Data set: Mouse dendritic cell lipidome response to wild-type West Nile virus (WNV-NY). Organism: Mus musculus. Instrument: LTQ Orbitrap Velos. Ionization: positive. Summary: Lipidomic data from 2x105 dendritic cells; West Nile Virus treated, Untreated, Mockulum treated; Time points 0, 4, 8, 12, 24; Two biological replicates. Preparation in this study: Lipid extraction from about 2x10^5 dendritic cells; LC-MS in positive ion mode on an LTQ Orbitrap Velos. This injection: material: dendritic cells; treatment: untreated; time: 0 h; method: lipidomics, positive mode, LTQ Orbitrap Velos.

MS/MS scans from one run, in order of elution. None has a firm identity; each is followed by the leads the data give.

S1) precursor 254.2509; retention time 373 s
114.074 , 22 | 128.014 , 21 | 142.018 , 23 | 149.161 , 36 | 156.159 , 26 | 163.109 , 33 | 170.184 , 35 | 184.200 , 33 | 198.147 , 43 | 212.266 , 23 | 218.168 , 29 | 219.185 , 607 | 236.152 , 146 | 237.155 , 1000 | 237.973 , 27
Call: Composition C16H32NO+; not identified further. A better scan would help confirm this. Some main peaks are unassigned, so the spectrum may be mixed.

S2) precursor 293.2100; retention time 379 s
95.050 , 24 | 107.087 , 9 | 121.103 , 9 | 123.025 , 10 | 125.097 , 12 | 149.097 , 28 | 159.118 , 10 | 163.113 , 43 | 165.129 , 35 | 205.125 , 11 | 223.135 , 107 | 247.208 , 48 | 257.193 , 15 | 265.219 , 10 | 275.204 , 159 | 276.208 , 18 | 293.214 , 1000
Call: Ion C18H29O3+, likely [M+H]+ of C18H28O3; structure open. Estimated probability 0.72.
Fragment ions: 95.050 C6H7O+; 107.087 C8H11+; 121.103 C9H13+; 125.097 C8H13O+; 149.097 C10H13O+; 159.118 C12H15+; 163.113 C11H15O+; 165.129 C11H17O+; 205.125 C13H17O2+ (loss of C5H12O); 223.135 C13H19O3+ (loss of C5H10); 247.208 C17H27O+ (loss of CH2O2); 257.193 C18H25O+ (loss of 2 H2O); 265.219 C17H29O2+ (loss of CO); 275.204 C18H27O2+ (loss of H2O); 293.214 C18H29O3+ (precursor)

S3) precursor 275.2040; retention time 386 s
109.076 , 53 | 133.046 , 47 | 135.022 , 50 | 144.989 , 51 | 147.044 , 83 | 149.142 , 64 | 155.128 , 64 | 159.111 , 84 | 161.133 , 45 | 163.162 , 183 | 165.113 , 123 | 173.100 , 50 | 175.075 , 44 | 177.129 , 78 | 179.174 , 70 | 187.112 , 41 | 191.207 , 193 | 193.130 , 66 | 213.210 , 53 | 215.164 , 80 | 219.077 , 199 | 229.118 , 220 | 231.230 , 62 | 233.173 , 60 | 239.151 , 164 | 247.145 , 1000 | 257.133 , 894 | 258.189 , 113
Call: Best ion formula, uncertain: C18H27O2+. A better scan would help confirm this. Some main peaks are unassigned, so the spectrum may be mixed.

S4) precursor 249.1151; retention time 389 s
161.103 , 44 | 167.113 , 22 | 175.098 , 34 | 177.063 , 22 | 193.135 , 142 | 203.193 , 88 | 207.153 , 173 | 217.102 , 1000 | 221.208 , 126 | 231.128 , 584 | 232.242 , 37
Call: Best ion formula, uncertain: C14H17O4+. A better scan would help confirm this. Some main peaks are unassigned, so the spectrum may be mixed.

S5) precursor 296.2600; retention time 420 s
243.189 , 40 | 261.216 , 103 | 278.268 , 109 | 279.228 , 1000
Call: Best ion formula, uncertain: C18H34NO2+. This ion alone may not settle the call. Some main peaks are unassigned, so the spectrum may be mixed.

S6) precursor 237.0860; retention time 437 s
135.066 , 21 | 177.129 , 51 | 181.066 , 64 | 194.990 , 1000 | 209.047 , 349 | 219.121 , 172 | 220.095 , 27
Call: Probably not a sample metabolite as such: calcium adduct ion, CaC8H21O3S+. A better scan would help confirm this. Estimated probability 0.91.

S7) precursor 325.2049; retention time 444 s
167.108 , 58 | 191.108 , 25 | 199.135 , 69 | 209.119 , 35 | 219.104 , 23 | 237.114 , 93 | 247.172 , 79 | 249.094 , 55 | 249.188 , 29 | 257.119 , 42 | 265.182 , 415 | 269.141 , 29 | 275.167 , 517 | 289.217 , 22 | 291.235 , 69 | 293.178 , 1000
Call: Best ion formula, uncertain: C18H29O5+. The call may need more than this one scan. Estimated probability 0.54.
Fragment ions: 167.108 C10H15O2+; 199.135 C11H19O3+; 237.114 C13H17O4+ (loss of C5H12O); 247.172 C16H23O2+ (loss of C2H6O3); 265.182 C16H25O3+ (loss of C2H4O2); 275.167 C17H23O3+ (loss of CH6O2); 293.178 C17H25O4+ (loss of CH4O)

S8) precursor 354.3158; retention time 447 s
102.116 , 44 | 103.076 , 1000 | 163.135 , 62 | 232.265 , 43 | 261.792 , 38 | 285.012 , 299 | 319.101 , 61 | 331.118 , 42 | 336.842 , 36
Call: Candidate ion formulas, none certain: C20H40N3O2+ (score 0.10, explains 48%). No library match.
